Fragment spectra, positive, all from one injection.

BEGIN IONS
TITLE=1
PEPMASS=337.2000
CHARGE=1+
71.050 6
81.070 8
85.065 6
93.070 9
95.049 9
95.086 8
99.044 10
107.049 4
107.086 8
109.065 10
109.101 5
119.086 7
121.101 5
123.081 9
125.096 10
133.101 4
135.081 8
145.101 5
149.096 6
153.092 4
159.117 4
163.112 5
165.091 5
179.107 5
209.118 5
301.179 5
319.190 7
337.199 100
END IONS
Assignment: Precursor loses H2O to 319.190, 2 H2O to 301.179. Tentative composition C19H29O5+. A better scan would help confirm this. Elutes at 198 s.

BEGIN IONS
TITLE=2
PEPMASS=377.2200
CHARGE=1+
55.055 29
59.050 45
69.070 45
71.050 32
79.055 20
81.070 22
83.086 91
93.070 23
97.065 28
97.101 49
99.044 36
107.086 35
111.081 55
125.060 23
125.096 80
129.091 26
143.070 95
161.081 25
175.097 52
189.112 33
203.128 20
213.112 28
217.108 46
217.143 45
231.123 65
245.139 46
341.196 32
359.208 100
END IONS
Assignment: Tentative composition C18H33O8+. Another ion of the same compound would help confirm this. Elutes at 198 s.

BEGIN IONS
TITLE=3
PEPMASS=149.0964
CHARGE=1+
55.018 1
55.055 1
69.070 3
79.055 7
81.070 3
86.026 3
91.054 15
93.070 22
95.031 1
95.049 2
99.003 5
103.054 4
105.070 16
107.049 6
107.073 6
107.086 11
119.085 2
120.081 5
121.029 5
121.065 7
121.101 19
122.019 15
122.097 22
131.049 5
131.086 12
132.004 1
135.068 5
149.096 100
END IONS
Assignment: Precursor loses H2O to 131.086, C2H4 to 121.065, C2H2O to 107.086, C3H6 to 107.049. Low-mass fragments fit 105.070 C8H9+, 93.070 C7H9+, 91.054 C7H7+. Commonly read as 91.054 (benzyl or tropylium), though other structures fit. Formula: undetermined. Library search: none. Elutes at 198 s.

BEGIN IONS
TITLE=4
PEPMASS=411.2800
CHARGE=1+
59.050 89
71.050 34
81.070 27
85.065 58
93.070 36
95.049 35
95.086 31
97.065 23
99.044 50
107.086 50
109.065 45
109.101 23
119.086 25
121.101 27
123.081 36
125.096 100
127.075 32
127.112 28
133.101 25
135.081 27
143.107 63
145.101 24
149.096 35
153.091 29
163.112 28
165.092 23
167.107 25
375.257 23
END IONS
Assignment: Low-mass fragments fit 107.086 C8H11+, 93.070 C7H9+, 59.050 C3H7O+. Formula: undetermined. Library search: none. Elutes at 199 s.

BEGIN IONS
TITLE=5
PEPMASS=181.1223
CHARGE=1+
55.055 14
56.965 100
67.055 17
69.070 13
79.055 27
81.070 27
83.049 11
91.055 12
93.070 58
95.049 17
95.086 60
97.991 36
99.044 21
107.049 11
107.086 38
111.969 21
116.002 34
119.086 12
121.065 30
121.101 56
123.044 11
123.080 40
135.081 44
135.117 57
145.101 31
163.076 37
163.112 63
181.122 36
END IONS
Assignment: Precursor loses H2O to 163.112, 2 H2O to 145.101, CH2O2 to 135.117, C2H6O to 135.081. Fragments: 163.112 C11H15O+, 95.086 C7H11+, 93.070 C7H9+. Ion formula C11H17O2+; adduct and structure open. Elutes at 200 s.

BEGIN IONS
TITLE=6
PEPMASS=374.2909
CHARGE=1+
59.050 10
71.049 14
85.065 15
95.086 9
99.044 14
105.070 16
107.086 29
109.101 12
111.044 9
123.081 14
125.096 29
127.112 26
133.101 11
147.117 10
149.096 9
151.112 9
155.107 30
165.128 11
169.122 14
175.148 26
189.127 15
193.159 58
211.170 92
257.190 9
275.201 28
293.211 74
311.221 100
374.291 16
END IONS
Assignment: Tentative composition C20H40NO5+. A better scan would help confirm this. Elutes at 201 s.

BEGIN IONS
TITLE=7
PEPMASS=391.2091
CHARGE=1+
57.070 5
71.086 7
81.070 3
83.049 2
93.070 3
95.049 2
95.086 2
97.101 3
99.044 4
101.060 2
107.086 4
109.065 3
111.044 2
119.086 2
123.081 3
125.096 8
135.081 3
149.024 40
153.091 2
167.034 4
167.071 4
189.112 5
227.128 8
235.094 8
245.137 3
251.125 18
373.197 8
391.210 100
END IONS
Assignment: Assigned ions: 251.125 C12H20NaO4+, 149.024 C8H5O3+. Ion C20H32NaO6+, likely [M+Na]+ of C20H32O6; structure open. Elutes at 202 s.

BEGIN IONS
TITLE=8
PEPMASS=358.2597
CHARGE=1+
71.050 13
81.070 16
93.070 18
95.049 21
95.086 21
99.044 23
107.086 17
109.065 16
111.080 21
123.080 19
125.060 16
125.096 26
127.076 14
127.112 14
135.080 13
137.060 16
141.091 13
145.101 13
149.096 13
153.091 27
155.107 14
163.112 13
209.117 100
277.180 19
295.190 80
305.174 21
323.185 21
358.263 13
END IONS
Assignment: Ion C19H36NO5+, likely [M+NH4]+ of C19H32O5; structure open. A better scan would help confirm this. Elutes at 203 s.

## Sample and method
Species: Homo sapiens
MS platform: Q Exactive
Preparation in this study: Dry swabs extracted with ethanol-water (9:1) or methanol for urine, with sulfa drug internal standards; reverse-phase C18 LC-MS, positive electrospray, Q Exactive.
Extract: ethanol-water (9:1)
Method: C18 positive ESI, Q Exactive
Clinical group: healthy
Material: vagina
Title: Amerindians UrbanizationGradient
Keywords: feces, urine, skin, urban
